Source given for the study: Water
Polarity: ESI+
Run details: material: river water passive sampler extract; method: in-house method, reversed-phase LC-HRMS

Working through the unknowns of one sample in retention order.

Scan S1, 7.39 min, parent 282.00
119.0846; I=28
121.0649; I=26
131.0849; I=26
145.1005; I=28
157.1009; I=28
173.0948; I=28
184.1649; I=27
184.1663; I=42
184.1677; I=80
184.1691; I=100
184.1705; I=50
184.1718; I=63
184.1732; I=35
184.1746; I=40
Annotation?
Unknown.

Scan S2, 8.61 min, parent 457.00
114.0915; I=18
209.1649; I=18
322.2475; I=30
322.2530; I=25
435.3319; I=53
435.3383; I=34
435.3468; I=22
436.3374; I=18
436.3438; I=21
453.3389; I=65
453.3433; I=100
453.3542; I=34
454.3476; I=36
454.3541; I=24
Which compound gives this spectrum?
Fragments with one fitting formula: 114.0915 C6H12NO+.

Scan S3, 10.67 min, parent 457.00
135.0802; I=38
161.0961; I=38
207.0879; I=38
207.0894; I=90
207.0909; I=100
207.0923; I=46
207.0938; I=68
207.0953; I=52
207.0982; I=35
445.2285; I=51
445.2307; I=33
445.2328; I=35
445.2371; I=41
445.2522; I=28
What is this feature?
Fragments with one fitting formula: 135.0802 C9H11O+.

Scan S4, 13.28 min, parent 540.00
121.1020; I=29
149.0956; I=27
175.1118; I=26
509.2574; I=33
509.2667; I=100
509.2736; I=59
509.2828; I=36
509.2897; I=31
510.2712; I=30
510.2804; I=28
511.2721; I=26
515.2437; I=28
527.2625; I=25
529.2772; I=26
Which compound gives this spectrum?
No annotation.

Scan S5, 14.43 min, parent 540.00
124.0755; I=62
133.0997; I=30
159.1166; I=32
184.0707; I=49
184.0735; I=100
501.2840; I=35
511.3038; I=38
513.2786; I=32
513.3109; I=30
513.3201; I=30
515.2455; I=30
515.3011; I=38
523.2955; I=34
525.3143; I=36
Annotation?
Fragments with one fitting formula: 124.0755 C7H10NO+.

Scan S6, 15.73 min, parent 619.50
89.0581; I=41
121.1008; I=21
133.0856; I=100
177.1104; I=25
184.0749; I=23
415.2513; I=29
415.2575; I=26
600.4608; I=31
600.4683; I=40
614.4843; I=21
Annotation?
Fragments with one fitting formula: 121.1008 C9H13+.
